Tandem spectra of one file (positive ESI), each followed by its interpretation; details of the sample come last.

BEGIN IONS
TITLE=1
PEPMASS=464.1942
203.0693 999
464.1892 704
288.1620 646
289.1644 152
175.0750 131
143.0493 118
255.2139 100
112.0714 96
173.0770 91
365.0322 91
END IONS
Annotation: Precursor loses C6H8O6 to 288.1620. Elutes at 4.2 min.

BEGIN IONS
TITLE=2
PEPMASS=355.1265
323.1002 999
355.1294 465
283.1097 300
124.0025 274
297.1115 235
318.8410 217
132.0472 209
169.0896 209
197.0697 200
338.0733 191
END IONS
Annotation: Best ion formula, uncertain: C17H20N2NaO5+. A better scan would help confirm this. Elutes at 4.2 min.

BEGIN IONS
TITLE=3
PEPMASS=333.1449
333.1457 999 C17H21N2O5+ precursor
315.1344 240 C17H19N2O4+ loss of H2O
301.1191 208 C16H17N2O4+ loss of CH4O
191.0815 189 C10H11N2O2+ loss of C7H10O3
283.1045 180
216.1022 113 C13H14NO2+ loss of C4H7NO3
316.1324 89
241.0973 87 C14H13N2O2+ loss of C3H8O3
162.0913 78 C10H12NO+ loss of C7H9NO4
148.0752 77 C9H10NO+ loss of C8H11NO4
END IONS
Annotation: Best ion formula, uncertain: C17H21N2O5+. Elutes at 4.2 min.

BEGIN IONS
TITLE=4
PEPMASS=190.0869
130.0651 999 C9H8N+ loss of C2H4O2
172.0764 116 C11H10NO+ loss of H2O
131.0616 95
179.0279 87
167.0622 81
168.9767 79
132.0043 77
140.9872 77
100.0256 75
119.0680 68
END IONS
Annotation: C11H12NO2+; most likely C11H11NO2 as [M+H]+. No structure assigned. A better scan would help confirm this. Elutes at 4.2 min.
Possible structures for C11H11NO2 [M+H]+ (probability): Indole-3-propionic acid, O=C(O)CCc1c[nH]c2ccccc12: 30% | something else: 70%

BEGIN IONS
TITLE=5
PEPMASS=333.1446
333.1439 999 C17H21N2O5+ precursor
315.1351 174 C17H19N2O4+ loss of H2O
316.1382 118
136.0775 108
283.1084 106 C16H15N2O3+ loss of CH6O2
191.0817 103 C10H11N2O2+ loss of C7H10O3
161.0687 82
174.0919 80 C11H12NO+ loss of C6H9NO4
243.1162 80
287.1419 77
END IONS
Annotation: Best ion formula, uncertain: C17H21N2O5+. Elutes at 4.2 min.

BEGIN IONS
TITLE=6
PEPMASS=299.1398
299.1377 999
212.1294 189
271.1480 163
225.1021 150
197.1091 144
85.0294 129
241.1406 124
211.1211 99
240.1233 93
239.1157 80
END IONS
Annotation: Best ion formula, uncertain: C17H19N2O3+. A better scan would help confirm this. Elutes at 4.2 min.

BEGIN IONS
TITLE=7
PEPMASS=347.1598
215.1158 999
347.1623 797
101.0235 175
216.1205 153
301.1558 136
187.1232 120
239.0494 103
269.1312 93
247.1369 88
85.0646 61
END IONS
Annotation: Tentative formulas, best first: C18H23N2O5+ (score 0.82, explains 46%). If right, neutral C18H22N2O5, [M+H]+. Assuming C18H23N2O5+: main product ions: 301.1558 C17H21N2O3+, 187.1232 C12H15N2+, 101.0235 C4H5O3+, 85.0646 C5H9O+. Elutes at 4.3 min.

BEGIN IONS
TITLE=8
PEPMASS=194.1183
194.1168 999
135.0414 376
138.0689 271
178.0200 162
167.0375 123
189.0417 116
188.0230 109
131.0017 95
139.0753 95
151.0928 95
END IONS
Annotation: Best ion formula, uncertain: C11H16NO2+. A better scan would help confirm this. Elutes at 4.3 min.

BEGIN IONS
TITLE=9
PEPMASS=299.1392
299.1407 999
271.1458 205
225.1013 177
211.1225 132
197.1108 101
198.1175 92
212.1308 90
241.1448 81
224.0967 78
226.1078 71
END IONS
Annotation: Best ion formula, uncertain: C17H19N2O3+. Elutes at 4.3 min.

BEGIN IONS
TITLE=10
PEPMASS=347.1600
215.1180 999 C13H15N2O+ loss of C5H8O4
347.1620 621 C18H23N2O5+ precursor
315.1295 248
216.1240 183
187.1229 129 C12H15N2+ loss of C6H8O5
101.0244 85
166.9829 85
321.1841 58
269.1277 57 C16H17N2O2+ loss of C2H6O3
300.1602 52
END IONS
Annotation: C18H23N2O5+; most likely C18H22N2O5 as [M+H]+. No structure assigned. A better scan would help confirm this. Elutes at 4.3 min.

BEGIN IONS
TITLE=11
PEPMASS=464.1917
288.1602 999 C17H22NO3+ loss of C6H8O6
203.0682 445
464.1894 207 C23H30NO9+ precursor
289.1663 140
204.0738 129
137.0600 84 C8H9O2+
143.0511 77
379.1080 68
175.0760 67 C11H11O2+
321.0954 61
END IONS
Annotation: Best ion formula, uncertain: C23H30NO9+. Elutes at 4.3 min.
Possible structures for C23H29NO9 [M+H]+ (probability): CN1CCC23c4c5ccc(O)c4OC2C(OC2OC(C(=O)O)C(O)C(O)C2O)CCC3C1C5: 11% | something else: 89%

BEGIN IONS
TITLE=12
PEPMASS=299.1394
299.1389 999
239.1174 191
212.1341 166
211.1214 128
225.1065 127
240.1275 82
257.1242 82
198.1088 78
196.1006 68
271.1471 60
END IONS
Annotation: C17H19N2O3+; most likely C17H18N2O3 as [M+H]+. No structure assigned. Elutes at 4.3 min.

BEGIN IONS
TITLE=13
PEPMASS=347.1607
215.1185 999 C13H15N2O+ loss of C5H8O4
347.1600 255 C18H23N2O5+ precursor
269.1289 195 C16H17N2O2+ loss of C2H6O3
216.1180 135
315.1259 108
147.0959 87
195.0959 86
220.0966 66 C12H14NO3+ loss of C6H9NO2
187.1221 64 C12H15N2+ loss of C6H8O5
121.9872 60
END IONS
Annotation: Best ion formula, uncertain: C18H23N2O5+. Elutes at 4.3 min.

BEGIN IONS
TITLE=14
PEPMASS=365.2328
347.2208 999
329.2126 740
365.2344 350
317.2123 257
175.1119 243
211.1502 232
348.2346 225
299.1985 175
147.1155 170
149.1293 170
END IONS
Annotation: The ion is C21H33O5+. Elutes at 4.3 min.

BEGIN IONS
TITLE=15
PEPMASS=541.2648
365.2323 999 C21H33O5+ loss of C6H8O6
329.2122 860 C21H29O3+
347.2225 623 C21H31O4+ loss of C6H10O7
348.2274 326
317.2154 205
311.2033 204
330.2130 171
366.2331 162
507.5050 146
335.2193 127
END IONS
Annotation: C27H41O11+; most likely C27H40O11 as [M+H]+. No structure assigned. A better scan would help confirm this. Elutes at 4.3 min.
Possible structures for C27H40O11 [M+H]+ (probability): CC12CCC(OC3OC(C(=O)O)C(O)C(O)C3O)CC1CCC1C2C(=O)CC2(C)C1CCC2(O)C(=O)CO: 31% | CC12CCC(O)CC1CCC1C2C(=O)CC2(C)C1CCC2(O)C(=O)COC1OC(C(=O)O)C(O)C(O)C1O: 4% | something else: 65%

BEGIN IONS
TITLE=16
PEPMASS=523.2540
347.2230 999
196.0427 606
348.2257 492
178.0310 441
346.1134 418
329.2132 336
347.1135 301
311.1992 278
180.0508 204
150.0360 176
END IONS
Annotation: The ion is C27H39O10+. A better scan would help confirm this. Some main peaks are unassigned, so the spectrum may be mixed. Elutes at 4.3 min.

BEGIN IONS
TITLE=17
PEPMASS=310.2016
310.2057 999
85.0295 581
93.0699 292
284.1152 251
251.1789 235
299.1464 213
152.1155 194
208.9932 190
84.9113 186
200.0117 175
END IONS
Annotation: By mass alone: 93.0699 C7H9+. Elutes at 4.4 min.

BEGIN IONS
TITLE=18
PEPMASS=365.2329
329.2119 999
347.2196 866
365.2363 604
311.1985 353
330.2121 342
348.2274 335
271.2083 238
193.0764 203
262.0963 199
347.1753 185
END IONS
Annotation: Precursor loses 2 H2O to 329.2119. Elutes at 4.4 min.

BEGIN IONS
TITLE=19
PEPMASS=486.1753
310.1428 999 C19H20NO3+ loss of C4H9NaO6
311.1463 211
181.0904 102
288.1608 89
407.0386 83
191.1432 81 C13H19O+
133.0648 79 C9H9O+
145.1040 79
246.9939 79
258.1394 79
END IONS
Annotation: Best ion formula, uncertain: C23H29NNaO9+. This ion alone may not settle the call. Elutes at 4.4 min.

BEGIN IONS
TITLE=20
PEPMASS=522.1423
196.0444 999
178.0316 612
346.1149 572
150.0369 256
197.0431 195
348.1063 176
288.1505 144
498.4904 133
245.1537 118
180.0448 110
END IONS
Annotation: No annotation. Elutes at 4.4 min.

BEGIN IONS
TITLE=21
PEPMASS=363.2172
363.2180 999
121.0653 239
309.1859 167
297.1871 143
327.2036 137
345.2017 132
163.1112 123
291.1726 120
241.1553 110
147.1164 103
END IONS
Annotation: C21H31O5+; most likely C21H30O5 as [M+H]+. No structure assigned. Elutes at 4.4 min.

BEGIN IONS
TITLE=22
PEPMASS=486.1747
310.1424 999 C17H21NNaO3+ loss of C6H8O6
486.1737 270 C23H29NNaO9+ precursor
311.1397 135
340.2604 94
137.0847 81
278.0223 79
374.1924 76
137.1386 74
447.0736 72
311.2083 71
END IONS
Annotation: Best ion formula, uncertain: C23H29NNaO9+. This ion alone may not settle the call. Elutes at 4.5 min.

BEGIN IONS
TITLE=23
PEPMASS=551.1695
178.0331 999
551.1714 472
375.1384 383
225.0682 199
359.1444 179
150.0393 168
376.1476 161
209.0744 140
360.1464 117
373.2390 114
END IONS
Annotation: Precursor loses C6H8O6 to 375.1384. Elutes at 4.5 min.

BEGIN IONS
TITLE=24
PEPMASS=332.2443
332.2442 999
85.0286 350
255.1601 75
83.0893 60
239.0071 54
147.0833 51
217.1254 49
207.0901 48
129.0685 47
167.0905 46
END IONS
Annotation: The ion is C17H34NO5+. A better scan would help confirm this. Elutes at 4.6 min.

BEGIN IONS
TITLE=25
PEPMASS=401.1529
178.0319 999 C9H8NOS+
401.1544 858 C21H25N2O4S+ precursor
150.0359 180
310.0915 106
370.1136 96
207.0625 82
179.0353 61
312.1030 58
180.0312 44
137.0604 41 C8H9O2+
END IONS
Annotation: Likely N-Desmethyl Diltiazem, CNCCN1C(=O)C(OC(C)=O)C(c2ccc(OC)cc2)Sc2ccccc21 (C21H24N2O4S, [M+H]+). Elutes at 4.6 min.
Possible structures for C21H24N2O4S [M+H]+ (probability): N-Desmethyl Diltiazem, CNCCN1C(=O)C(OC(C)=O)C(c2ccc(OC)cc2)Sc2ccccc21: 72% | something else: 28%

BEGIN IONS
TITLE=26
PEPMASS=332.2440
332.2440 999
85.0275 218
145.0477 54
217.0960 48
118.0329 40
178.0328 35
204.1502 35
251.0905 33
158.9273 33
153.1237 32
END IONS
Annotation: The ion is C17H34NO5+. A better scan would help confirm this. Elutes at 4.6 min.

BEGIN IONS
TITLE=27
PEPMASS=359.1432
178.0328 999 C9H8NOS+ loss of C10H15NO2
359.1419 491 C19H23N2O3S+ precursor
150.0383 131
209.0756 97
328.0989 81 C18H18NO3S+ loss of CH5N
234.1116 75 C13H16NO3+ loss of C6H7NS
179.0357 65
180.0272 41
284.0753 41
END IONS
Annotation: C19H23N2O3S+; most likely C19H22N2O3S as [M+H]+. No structure assigned. Elutes at 4.6 min.
Possible structures for C19H22N2O3S [M+H]+ (probability): CNCCN1C(=O)C(O)C(c2ccc(OC)cc2)Sc2ccccc21: 36% | Deacetyl-O-demethyldiltiazem, CN(C)CCN1C(=O)C(O)C(c2ccc(O)cc2)Sc2ccccc21: 24% | something else: 40%

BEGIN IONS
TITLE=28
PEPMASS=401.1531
178.0321 999 C9H8NOS+
401.1542 606 C21H25N2O4S+ precursor
150.0368 209 C8H8NS+
179.0357 159
370.1116 152 C20H20NO4S+ loss of CH5N
310.0930 128
207.0603 94
209.0802 81 C11H13O4+ loss of C10H12N2S
137.0605 63 C8H9O2+
180.0293 44 C8H6NO4+
END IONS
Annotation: Likely N-Desmethyl Diltiazem, CNCCN1C(=O)C(OC(C)=O)C(c2ccc(OC)cc2)Sc2ccccc21 (C21H24N2O4S, [M+H]+). Elutes at 4.6 min.
Possible structures for C21H24N2O4S [M+H]+ (probability): N-Desmethyl Diltiazem, CNCCN1C(=O)C(OC(C)=O)C(c2ccc(OC)cc2)Sc2ccccc21: 72% | something else: 28%

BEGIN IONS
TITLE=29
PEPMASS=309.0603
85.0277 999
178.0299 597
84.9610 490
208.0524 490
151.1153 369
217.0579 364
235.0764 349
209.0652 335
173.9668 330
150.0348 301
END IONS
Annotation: By mass alone: 85.0277 C4H5O2+. Elutes at 4.6 min.

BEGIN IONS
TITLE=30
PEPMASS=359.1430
178.0367 999 C8H6N2O3+•
359.1424 420 C19H23N2O3S+ precursor
179.0367 381
209.0737 203 C10H13N2OS+ loss of C9H10O2
150.0373 183 C8H8NS+
299.1419 171
128.0586 158
227.1159 149
215.1187 138 C13H15N2O+ loss of C6H8O2S
234.1142 131 C16H14N2+•
END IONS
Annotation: C19H23N2O3S+; most likely C19H22N2O3S as [M+H]+. No structure assigned. A better scan would help confirm this. Elutes at 4.6 min.
Possible structures for C19H22N2O3S [M+H]+ (probability): CNCCN1C(=O)C(O)C(c2ccc(OC)cc2)Sc2ccccc21: 40% | Deacetyl-O-demethyldiltiazem, CN(C)CCN1C(=O)C(O)C(c2ccc(O)cc2)Sc2ccccc21: 20% | something else: 40%

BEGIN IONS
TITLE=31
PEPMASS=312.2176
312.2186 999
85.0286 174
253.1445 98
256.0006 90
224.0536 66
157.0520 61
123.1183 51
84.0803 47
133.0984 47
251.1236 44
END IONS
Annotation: C17H30NO4+; most likely C17H29NO4 as [M+H]+. No structure assigned. Elutes at 4.6 min.

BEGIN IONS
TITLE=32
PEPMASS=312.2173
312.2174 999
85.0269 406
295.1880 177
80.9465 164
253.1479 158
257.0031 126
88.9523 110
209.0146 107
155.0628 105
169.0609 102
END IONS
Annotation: Best ion formula, uncertain: C17H30NO4+. Some main peaks are unassigned, so the spectrum may be mixed. Elutes at 4.7 min.

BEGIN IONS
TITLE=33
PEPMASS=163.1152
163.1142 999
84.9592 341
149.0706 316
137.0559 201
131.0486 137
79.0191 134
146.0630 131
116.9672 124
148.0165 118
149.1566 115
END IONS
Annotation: Best ion formula, uncertain: C8H19OS+. A better scan would help confirm this. Some main peaks are unassigned, so the spectrum may be mixed. Elutes at 4.7 min.

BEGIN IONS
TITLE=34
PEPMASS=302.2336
302.2339 999 C16H32NO4+ precursor
85.0283 484 C4H5O2+
243.1593 292 C13H23O4+ loss of C3H9N
143.0490 63
284.1873 61
300.1685 59
171.1185 55
214.9896 52
81.0692 51 C6H9+
223.1693 49 C14H23O2+ loss of C2H9NO2
END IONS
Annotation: The ion is C16H32NO4+. A better scan would help confirm this. Elutes at 4.7 min.

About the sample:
Organism or sample type: Homo sapiens
MS platform: maXis 4G
Preparation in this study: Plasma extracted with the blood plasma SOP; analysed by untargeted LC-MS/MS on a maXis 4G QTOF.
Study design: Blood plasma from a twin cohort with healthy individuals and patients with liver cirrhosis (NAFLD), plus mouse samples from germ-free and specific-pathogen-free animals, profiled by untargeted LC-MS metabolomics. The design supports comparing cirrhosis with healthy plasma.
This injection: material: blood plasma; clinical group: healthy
Study: Nobel twin study blood plasma
Keywords: blood, serum, twins, NAFLD, Cirrhosis
MassIVE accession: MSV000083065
